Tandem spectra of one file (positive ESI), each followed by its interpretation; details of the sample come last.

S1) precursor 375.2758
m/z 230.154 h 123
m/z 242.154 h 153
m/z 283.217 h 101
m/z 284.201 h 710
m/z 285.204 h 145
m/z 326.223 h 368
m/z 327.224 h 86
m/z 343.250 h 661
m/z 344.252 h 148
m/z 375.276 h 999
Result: Mass differences fit CH4O to 343.250. Likely formula C21H34N4O2 ([M+H]+, ion C21H35N4O2+). Estimated probability 0.86. RT 446 s.

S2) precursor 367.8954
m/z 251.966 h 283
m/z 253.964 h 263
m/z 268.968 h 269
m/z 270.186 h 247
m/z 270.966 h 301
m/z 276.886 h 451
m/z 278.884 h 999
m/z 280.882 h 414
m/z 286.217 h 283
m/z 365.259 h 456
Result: Reads as inorganic or metal-containing ion. Estimated probability 0.80. RT 450 s.

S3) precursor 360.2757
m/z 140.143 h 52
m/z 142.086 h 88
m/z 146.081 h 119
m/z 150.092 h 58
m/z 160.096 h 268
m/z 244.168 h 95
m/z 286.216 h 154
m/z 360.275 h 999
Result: Best ion formula, uncertain: C19H38NO5+. Another ion of the same compound would help confirm this. Estimated probability 0.55. RT 456 s.

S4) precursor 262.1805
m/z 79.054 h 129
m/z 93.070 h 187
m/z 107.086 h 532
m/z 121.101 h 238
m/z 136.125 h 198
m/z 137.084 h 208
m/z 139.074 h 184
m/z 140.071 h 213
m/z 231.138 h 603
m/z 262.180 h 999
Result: Mass differences fit CH5N to 231.138. Likely formula C16H23NO2 ([M+H]+, ion C16H24NO2+). Estimated probability 0.82. RT 459 s.

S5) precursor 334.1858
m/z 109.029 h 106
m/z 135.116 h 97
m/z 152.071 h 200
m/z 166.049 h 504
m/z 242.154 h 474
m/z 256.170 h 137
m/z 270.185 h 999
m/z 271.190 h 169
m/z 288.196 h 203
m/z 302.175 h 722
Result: Low-mass fragments fit 109.029 C6H5O2+. RT 464 s.

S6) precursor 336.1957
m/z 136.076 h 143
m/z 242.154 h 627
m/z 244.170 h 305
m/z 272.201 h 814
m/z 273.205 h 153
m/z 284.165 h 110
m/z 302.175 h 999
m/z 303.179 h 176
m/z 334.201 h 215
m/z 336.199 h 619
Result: Likely calcium adduct ion: CaC14H31N3O2Na+. Estimated probability 0.56. RT 469 s.

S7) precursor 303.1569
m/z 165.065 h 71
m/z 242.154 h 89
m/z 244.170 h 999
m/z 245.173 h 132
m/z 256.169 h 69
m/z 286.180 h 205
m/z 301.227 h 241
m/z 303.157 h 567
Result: Best ion formula, uncertain: C16H24NaO4+. Another ion of the same compound would help confirm this. Some main peaks are unassigned, so the spectrum may be mixed. RT 469 s.

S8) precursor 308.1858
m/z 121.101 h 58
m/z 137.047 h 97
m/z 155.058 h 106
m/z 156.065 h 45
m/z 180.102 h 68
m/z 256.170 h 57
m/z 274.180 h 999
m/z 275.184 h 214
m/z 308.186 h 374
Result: Best ion formula, uncertain: C17H26NO4+. RT 470 s.

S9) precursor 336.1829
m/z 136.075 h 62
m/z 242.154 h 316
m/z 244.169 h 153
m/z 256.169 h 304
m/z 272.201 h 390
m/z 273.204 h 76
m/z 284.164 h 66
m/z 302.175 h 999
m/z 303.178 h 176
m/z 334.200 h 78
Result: Ranked ion formulas (unconfirmed): C18H26NO5+, score 0.29. RT 471 s.

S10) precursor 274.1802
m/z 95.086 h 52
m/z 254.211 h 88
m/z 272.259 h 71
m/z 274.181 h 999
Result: Best ion formula, uncertain: C17H24NO2+. RT 471 s.

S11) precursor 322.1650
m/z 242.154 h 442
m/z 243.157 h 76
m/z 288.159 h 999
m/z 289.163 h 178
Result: Best ion formula, uncertain: C17H24NO5+. RT 476 s.

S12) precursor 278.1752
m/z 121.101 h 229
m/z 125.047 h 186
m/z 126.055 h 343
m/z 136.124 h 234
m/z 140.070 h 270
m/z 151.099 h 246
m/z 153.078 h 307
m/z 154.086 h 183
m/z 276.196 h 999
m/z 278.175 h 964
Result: Best ion formula, uncertain: C16H24NO3+. Estimated probability 0.69. RT 486 s.

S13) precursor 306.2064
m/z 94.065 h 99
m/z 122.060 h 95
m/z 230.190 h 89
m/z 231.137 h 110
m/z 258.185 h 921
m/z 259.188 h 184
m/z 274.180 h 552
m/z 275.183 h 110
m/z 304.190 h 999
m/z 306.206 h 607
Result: Mass differences fit CH4O to 274.180. Best ion formula, uncertain: C18H28NO3+. Estimated probability 0.70. RT 488 s.

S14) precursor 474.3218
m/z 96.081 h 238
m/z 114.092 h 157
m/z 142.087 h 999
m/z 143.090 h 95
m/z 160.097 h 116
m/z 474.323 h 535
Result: Best ion formula, uncertain: C28H44NO5+. Estimated probability 0.51. RT 505 s.

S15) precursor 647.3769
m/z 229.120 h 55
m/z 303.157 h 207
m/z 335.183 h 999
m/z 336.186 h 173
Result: Best ion formula, uncertain: C34H56NaO10+. Estimated probability 0.86. RT 511 s.

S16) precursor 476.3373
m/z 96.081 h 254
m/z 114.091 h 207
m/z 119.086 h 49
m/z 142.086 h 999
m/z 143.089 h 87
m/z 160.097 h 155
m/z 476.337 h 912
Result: Best ion formula, uncertain: C28H46NO5+. Another ion of the same compound would help confirm this. Estimated probability 0.88. RT 521 s.

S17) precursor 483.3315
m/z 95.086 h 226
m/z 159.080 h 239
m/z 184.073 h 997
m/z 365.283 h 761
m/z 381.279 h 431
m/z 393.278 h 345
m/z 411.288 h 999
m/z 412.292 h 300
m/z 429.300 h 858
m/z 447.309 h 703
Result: Mass differences fit 2 H2O to 447.309, 3 H2O to 429.300. Low-mass fragments fit 95.086 C7H11+. RT 530 s.

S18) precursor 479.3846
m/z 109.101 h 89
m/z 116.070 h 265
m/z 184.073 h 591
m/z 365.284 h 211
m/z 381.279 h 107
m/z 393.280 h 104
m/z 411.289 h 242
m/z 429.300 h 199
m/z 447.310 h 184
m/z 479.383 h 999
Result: Low-mass fragments fit 116.070 C5H10NO2+, 109.101 C8H13+. RT 531 s.

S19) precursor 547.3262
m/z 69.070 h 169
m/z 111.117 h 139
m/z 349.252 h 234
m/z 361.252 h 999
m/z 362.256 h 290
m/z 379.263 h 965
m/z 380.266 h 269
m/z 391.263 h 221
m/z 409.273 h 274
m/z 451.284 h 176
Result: Low-mass fragments fit 111.117 C8H15+, 69.070 C5H9+. RT 535 s.

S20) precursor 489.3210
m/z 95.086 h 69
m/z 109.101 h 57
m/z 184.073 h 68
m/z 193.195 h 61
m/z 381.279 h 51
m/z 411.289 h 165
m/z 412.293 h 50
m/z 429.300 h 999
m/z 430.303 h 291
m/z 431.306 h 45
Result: Mass differences fit C2H4O2 to 429.300. Likely formula C29H44O6 ([M+H]+, ion C29H45O6+). Estimated probability 0.83. RT 535 s.

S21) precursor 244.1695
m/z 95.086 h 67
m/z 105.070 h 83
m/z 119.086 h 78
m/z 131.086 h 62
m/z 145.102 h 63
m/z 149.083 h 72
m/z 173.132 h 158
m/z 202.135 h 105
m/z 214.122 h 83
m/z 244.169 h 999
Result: Best ion formula, uncertain: C16H22NO+. Estimated probability 0.75. RT 538 s.
Chance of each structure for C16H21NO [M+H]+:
- 7% C=C1CCCC2(C)C=C3C(=C(C)C(=O)N3C)CC12 (in silico)
- 7% 1,3,4a,5-tetramethyl-4,5,6,7-tetrahydrobenzo[f]indol-2-one, CC1=C2CC3(C)C(=CCCC3C)C=C2N(C)C1=O
- 86% something else

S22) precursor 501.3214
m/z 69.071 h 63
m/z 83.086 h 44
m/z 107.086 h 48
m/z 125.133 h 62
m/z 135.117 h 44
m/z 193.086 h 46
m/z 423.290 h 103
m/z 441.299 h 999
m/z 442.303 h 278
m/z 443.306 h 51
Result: Mass differences fit C2H4O2 to 441.299. Likely formula C30H44O6 ([M+H]+, ion C30H45O6+). Estimated probability 0.81. RT 539 s.

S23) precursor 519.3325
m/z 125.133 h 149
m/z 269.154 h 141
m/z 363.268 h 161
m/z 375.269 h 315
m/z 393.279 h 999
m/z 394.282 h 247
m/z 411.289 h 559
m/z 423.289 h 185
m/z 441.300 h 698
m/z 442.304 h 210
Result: Best ion formula, uncertain: C30H47O7+. Estimated probability 0.88. RT 543 s.

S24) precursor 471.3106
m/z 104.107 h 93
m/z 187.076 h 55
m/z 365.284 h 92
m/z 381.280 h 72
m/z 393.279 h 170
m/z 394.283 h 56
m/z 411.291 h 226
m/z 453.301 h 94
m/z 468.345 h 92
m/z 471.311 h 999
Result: Mass differences fit H2O to 453.301, C2H4O2 to 411.291. Best ion formula, uncertain: C29H43O5+. Estimated probability 0.76. RT 558 s.

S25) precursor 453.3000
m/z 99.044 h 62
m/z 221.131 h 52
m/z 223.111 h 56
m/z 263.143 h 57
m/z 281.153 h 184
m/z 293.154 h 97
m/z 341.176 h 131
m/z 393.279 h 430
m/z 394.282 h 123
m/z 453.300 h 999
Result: Mass differences fit C2H4O2 to 393.279. Best ion formula, uncertain: C29H41O4+. Estimated probability 0.53. RT 559 s.

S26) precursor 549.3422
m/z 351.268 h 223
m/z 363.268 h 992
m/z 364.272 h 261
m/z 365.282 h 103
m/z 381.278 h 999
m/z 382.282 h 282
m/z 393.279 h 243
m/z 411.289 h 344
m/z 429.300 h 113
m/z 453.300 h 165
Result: Likely formula C31H48O8 ([M+H]+, ion C31H49O8+). RT 559 s.

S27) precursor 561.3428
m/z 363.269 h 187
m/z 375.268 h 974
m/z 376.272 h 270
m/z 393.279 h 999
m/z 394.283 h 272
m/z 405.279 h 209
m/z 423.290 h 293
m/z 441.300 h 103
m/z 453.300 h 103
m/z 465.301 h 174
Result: Likely formula C32H48O8 ([M+H]+, ion C32H49O8+). Likely class: Steroids and steroid derivatives. Estimated probability 0.85. RT 563 s.

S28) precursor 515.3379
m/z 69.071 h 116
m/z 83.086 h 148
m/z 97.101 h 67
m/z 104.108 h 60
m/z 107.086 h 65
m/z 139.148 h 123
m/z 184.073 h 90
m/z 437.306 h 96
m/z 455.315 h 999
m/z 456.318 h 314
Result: Mass differences fit C2H4O2 to 455.315. Low-mass fragments fit 139.148 C10H19+, 83.086 C6H11+, 69.071 C5H9+. RT 567 s.

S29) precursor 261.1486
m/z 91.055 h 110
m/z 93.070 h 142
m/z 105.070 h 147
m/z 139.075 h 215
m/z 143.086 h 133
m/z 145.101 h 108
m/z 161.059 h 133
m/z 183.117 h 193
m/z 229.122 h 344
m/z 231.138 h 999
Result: Mass differences fit CH2O to 231.138, CH4O to 229.122. Likely formula C16H20O3 ([M+H]+, ion C16H21O3+). Estimated probability 0.78. RT 575 s.

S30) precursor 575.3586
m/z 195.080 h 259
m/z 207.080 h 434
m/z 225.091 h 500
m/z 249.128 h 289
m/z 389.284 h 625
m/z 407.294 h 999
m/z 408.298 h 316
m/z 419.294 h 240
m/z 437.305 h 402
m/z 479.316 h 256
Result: Best ion formula, uncertain: C33H51O8+. Estimated probability 0.89. RT 577 s.

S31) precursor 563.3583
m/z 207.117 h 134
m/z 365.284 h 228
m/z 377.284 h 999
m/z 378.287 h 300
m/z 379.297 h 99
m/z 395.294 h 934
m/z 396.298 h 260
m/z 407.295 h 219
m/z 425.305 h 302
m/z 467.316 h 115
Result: Likely formula C32H50O8 ([M+H]+, ion C32H51O8+). Some main peaks are unassigned, so the spectrum may be mixed. RT 586 s.

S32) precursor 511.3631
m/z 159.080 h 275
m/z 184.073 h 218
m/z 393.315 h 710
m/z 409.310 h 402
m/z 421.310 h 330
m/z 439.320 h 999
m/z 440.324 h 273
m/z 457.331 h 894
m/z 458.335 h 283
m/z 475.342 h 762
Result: Mass differences fit 2 H2O to 475.342, 3 H2O to 457.331. [M+H]+ of C29H50O7; a weak lead is CCC(CCC(C)C1CCC2C3=CC(O)C4(O)CC(O)C(O)CC4(CO)C3(O)C(O)CC21C)C(C)C or something close to it. Estimated probability 0.50. RT 595 s.
Chance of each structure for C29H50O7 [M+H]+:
- 35% CCC(CCC(C)C1CCC2C3=CC(O)C4(O)CC(O)C(O)CC4(CO)C3(O)C(O)CC21C)C(C)C
- 65% something else

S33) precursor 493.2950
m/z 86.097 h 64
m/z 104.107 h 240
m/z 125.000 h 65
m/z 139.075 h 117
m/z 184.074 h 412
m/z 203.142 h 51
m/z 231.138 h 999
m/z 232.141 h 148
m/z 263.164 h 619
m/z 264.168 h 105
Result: Low-mass fragments fit 104.107 C5H14NO+, 86.097 C5H12N+. RT 601 s.

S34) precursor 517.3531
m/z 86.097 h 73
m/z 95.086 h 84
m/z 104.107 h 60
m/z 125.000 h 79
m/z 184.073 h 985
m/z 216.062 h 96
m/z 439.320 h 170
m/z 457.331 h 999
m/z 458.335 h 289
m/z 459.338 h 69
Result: Mass differences fit C2H4O2 to 457.331. Low-mass fragments fit 104.107 C5H14NO+, 95.086 C7H11+, 86.097 C5H12N+. RT 603 s.

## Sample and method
Species: Verongula (sponge)
Method: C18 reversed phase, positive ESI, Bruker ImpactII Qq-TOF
Extract: dichloromethane-methanol (1:1)
Material: frozen sponge tissue
Data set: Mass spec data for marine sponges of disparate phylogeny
Keywords: Marine sponge, Natural products
